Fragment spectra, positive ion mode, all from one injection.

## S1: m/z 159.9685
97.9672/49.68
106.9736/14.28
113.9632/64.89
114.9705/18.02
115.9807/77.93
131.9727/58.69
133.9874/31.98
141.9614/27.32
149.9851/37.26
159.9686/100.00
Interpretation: Likely inorganic or metal-containing ion. Estimated probability 0.80. RT = 11.1 min

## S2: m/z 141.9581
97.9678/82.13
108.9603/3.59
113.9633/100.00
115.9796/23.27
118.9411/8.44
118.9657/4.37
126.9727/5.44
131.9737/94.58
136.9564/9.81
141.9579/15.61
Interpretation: Likely inorganic or metal-containing ion. Estimated probability 0.80. RT = 11.1 min

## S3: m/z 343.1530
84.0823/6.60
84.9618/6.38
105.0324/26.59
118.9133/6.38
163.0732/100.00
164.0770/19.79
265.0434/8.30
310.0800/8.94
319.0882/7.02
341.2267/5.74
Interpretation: Composition C20H23O5+; not identified further. This scan alone may not settle the call. Some main peaks are unassigned, so the spectrum may be mixed. RT = 12.3 min

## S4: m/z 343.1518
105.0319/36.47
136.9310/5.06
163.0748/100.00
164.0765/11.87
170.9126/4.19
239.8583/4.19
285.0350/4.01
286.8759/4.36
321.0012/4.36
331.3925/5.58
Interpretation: [M+H]+ of C20H22O5; a weak lead is Di(propylene glycol) dibenzoate, CC(COCC(C)OC(=O)c1ccccc1)OC(=O)c1ccccc1 or something close to it. This scan alone may not settle the call. Estimated probability 0.66. RT = 12.4 min.
Possible structures for C20H22O5 [M+H]+ (probability): Di(propylene glycol) dibenzoate, CC(COCC(C)OC(=O)c1ccccc1)OC(=O)c1ccccc1: 31%; 2-(2-benzoyloxypropoxy)propyl benzoate, CC(COC(=O)c1ccccc1)OCC(C)OC(=O)c1ccccc1: 8%; 3-(3-benzoyloxypropoxy)propyl benzoate, O=C(OCCCOCCCOC(=O)c1ccccc1)c1ccccc1: 6%; 2-(1-benzoyloxypropan-2-yloxy)propyl benzoate, CC(COC(=O)c1ccccc1)OC(C)COC(=O)c1ccccc1: 5%; not listed: 50%
Peaks: 163.0748: C10H11O2+

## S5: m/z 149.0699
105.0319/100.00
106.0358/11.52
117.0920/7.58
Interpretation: Ion formula probably C8H9N2O+. This scan alone may not settle the call. RT = 12.7 min

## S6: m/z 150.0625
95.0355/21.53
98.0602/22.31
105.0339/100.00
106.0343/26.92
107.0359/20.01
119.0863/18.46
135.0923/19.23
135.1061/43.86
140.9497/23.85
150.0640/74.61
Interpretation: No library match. No formula scored well. Low-mass fragments fit 98.0602 C5H8NO+. RT = 12.7 min

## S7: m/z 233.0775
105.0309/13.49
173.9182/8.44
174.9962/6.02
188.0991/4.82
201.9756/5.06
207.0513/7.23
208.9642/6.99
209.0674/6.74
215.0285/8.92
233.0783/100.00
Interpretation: Ion formula probably C11H14NaO4+. This scan alone may not settle the call. RT = 12.8 min

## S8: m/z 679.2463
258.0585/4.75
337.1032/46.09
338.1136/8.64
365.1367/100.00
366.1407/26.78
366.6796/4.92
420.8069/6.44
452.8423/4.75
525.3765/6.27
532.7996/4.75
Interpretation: Ion formula probably C35H35N8O5S+. This scan alone may not settle the call. Estimated probability 0.70. RT = 12.9 min.
Possible structures for C35H34N8O5S [M+H]+ (probability): [C-]#[N+]C(=Cc1cc2c(s1)-c1ccc(N(C)CCOC(=O)NCc3ccc(COc4nc(N)nc5nc[nH]c45)cc3)cc1C2(C)C)C(=O)OC: 19%; COC(=O)C(C#N)=Cc1cc2c(s1)-c1ccc(N(C)CCOC(=O)NCc3ccc(COc4nc(N)nc5nc[nH]c45)cc3)cc1C2(C)C: 7%; not listed: 74%

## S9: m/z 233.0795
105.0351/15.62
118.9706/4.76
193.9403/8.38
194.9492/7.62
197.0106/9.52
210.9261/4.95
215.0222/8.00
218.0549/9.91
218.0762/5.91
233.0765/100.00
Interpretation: Ion formula probably C11H14NaO4+. This scan alone may not settle the call. RT = 12.9 min

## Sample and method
Instrument: maXis
This injection: run type: blank
Study: Danone fermentation study
Accession: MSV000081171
